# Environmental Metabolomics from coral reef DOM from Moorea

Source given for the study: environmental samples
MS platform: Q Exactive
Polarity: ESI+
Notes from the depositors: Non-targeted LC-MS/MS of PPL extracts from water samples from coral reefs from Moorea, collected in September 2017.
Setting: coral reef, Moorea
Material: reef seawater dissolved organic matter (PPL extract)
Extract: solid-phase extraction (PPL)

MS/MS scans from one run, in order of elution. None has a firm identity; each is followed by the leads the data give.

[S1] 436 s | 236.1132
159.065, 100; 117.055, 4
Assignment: Likely triacetin, CC(=O)OCC(COC(C)=O)OC(C)=O or a close isomer (C9H14O6, [M+NH4]+).
Peak assignments: 117.055 C5H9O3+; 159.065 C7H11O4+ loss of C2H7NO2
Possible structures for C9H14O6 [M+NH4]+ (probability): triacetin, CC(=O)OCC(COC(C)=O)OC(C)=O, p=0.45; not listed, p=0.55

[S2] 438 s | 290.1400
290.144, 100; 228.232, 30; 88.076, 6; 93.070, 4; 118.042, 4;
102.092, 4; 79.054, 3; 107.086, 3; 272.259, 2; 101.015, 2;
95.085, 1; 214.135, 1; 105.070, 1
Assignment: Low-mass fragments fit 107.086 C8H11+, 102.092 C5H12NO+, 93.070 C7H9+, 88.076 C4H10NO+, 79.054 C6H7+.

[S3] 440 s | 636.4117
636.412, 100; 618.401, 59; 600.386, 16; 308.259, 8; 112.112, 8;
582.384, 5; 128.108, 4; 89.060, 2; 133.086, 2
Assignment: Likely formula C35H57NO9 ([M+H]+, ion C35H58NO9+). This scan alone may not settle the call.
Peak assignments: 112.112 C7H14N+; 128.108 C7H14NO+; 308.259 C19H34NO2+; 618.401 C35H56NO8+ loss of H2O; 636.412 C35H58NO9+ (precursor)

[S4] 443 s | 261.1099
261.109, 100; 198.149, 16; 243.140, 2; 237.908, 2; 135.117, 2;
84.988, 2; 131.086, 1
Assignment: Ion formula probably C13H18NaO4+. This scan alone may not settle the call.

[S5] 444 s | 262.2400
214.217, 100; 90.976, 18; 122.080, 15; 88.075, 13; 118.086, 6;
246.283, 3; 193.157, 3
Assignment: No confident match or formula.

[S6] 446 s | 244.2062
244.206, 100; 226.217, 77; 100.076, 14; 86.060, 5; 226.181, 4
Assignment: Not annotated.

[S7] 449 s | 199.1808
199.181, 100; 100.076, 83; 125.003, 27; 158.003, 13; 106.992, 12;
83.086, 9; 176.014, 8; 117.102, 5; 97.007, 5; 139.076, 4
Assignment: Likely formula C11H22N2O ([M+H]+, ion C11H23N2O+).
Peak assignments: 83.086 C6H11+; 100.076 C5H10NO+ loss of C6H13N; 117.102 C5H13N2O+ loss of C6H10; 199.181 C11H23N2O+ (precursor)

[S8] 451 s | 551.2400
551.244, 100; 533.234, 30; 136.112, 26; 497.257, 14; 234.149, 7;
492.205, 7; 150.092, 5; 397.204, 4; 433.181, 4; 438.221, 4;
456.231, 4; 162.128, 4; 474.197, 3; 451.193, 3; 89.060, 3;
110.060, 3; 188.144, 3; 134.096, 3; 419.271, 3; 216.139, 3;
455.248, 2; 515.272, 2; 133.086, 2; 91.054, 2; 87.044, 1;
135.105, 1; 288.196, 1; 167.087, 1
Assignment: Low-mass fragments fit 162.128 C11H16N+, 150.092 C9H12NO+, 136.112 C9H14N+, 134.096 C9H12N+, 133.086 C6H13O3+, 110.060 C6H8NO+, 91.054 C7H7+, 89.060 C4H9O2+, 87.044 C4H7O2+.

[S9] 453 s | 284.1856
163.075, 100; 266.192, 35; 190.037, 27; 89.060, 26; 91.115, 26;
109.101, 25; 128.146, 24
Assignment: Composition C15H26NO4+; not identified further. This scan alone may not settle the call.

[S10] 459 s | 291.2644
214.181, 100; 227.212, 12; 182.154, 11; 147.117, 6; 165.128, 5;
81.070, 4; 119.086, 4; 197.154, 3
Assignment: Candidate ion formulas, none certain: C15H35N2O3+ (74% of fragment height).

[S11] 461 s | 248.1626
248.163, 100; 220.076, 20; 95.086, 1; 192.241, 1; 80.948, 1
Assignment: Composition C13H23NNaO2+; not identified further. This ion alone may not settle the call.

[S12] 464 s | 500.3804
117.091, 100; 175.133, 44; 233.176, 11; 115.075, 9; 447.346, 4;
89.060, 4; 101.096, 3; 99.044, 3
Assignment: [M+NH4]+ of C24H50O9, probably PPG (8), CC(O)COC(C)COC(C)COC(C)COC(C)COC(C)COC(C)COC(C)CO. Likely class: Organooxygen compounds.
Peak assignments: 89.060 C4H9O2+ (*COC(C)CO); 115.075 C6H11O2+; 117.091 C6H13O2+; 175.133 C9H19O3+; 233.176 C12H25O4+
Possible structures for C24H50O9 [M+NH4]+ (probability): PPG (8), CC(O)COC(C)COC(C)COC(C)COC(C)COC(C)COC(C)COC(C)CO, p=0.77; OCCCOCCCOCCCOCCCOCCCOCCCOCCCOCCCO, p=0.05; CC(O)COC(C)COC(C)COC(C)COCC(C)OCC(C)OCC(C)OCC(C)O, p=0.04; not listed, p=0.14

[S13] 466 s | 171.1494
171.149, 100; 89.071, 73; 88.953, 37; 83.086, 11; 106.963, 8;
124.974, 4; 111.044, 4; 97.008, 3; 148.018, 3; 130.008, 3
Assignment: Likely formula C9H18N2O ([M+H]+, ion C9H19N2O+). This scan alone may not settle the call.
Peak assignments: 83.086 C6H11+ loss of C3H8N2O; 89.071 C3H9N2O+ loss of C6H10; 171.149 C9H19N2O+ (precursor)

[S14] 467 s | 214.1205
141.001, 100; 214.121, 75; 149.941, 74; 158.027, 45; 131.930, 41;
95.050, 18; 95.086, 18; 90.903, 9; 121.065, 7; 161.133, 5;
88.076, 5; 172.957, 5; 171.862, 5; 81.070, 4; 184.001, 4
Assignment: Composition C12H17NNaO+; not identified further. This ion alone may not settle the call. Some main peaks are unassigned, so the spectrum may be mixed.

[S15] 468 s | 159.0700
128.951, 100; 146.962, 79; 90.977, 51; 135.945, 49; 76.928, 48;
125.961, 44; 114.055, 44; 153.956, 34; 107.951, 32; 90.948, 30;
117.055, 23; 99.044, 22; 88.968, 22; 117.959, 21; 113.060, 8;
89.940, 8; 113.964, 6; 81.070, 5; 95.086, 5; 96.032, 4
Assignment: Likely inorganic or metal-containing ion. This scan alone may not settle the call.

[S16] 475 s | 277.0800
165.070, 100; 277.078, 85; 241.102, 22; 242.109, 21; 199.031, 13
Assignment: Candidate ion formulas, none certain: C16H15ClFO+ (60% of fragment height).

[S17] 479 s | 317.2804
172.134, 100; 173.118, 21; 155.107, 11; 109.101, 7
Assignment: Ion formula probably C17H37N2O3+. This ion alone may not settle the call.
Peak assignments: 109.101 C8H13+; 155.107 C9H15O2+; 172.134 C9H18NO2+; 173.118 C9H17O3+

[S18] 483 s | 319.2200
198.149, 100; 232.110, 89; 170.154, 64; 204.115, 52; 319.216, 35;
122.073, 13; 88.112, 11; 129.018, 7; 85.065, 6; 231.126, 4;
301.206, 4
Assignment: Low-mass fragments fit 88.112 C5H14N+, 85.065 C5H9O+.

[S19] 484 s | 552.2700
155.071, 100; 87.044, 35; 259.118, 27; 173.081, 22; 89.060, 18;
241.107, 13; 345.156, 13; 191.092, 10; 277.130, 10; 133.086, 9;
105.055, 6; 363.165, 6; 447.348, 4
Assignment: Candidate ion formulas, none certain: C26H44NNaO8P+ (95% of fragment height). Low-mass fragments fit 155.071 C8H11O3+, 133.086 C6H13O3+, 105.055 C4H9O3+, 89.060 C4H9O2+, 87.044 C4H7O2+.
